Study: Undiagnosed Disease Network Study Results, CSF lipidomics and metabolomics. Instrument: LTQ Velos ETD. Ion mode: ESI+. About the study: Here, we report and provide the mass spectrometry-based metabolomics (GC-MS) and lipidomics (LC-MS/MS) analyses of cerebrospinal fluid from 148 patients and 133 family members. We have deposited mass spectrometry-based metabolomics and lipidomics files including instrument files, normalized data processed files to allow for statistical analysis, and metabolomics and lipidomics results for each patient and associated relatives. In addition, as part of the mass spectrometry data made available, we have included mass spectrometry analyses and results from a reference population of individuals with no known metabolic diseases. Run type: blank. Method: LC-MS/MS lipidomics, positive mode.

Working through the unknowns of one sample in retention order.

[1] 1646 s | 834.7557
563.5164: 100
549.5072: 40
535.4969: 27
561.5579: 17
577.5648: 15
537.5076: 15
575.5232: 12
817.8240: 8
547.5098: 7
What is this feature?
Composition C52H100NO6+; not identified further. This scan alone may not settle the call.

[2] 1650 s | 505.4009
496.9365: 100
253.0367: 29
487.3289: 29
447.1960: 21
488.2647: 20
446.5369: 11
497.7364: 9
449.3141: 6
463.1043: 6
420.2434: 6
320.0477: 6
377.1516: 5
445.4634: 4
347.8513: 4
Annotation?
Ion formula probably C30H53N2O4+. This scan alone may not settle the call. Much of the strong signal is not assigned to this ion.

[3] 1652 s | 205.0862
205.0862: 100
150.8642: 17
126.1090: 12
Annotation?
Ion formula probably C12H13O3+. This scan alone may not settle the call.

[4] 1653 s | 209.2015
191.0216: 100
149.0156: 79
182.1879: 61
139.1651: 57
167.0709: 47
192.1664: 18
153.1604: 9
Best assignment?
Composition C13H25N2+; not identified further. This scan alone may not settle the call. Much of the strong signal is not assigned to this ion.

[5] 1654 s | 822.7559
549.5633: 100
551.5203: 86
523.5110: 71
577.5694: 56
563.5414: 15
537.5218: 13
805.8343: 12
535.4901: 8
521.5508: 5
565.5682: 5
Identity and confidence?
Likely formula C51H96O6 ([M+NH4]+, ion C51H100NO6+). Likely class: Glycerolipids. This scan alone may not settle the call.
Fragment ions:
m/z 523.5110 C34H67O3+
m/z 537.5218 C35H69O3+
m/z 549.5633 C37H73O2+
m/z 563.5414 C37H71O3+

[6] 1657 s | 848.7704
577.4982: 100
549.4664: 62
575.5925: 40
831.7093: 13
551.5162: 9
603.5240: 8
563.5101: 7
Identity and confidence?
Composition C53H102NO6+; not identified further. Much of the strong signal is not assigned to this ion.

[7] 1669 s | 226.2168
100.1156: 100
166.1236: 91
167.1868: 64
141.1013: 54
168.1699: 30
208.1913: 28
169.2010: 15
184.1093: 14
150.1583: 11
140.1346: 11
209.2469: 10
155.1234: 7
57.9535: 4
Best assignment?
Ion formula probably C14H28NO+. This scan alone may not settle the call. Much of the strong signal is not assigned to this ion.

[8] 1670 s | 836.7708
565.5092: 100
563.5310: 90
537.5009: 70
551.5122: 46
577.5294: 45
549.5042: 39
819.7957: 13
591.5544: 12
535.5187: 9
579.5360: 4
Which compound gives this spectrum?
Composition C52H102NO6+; not identified further.
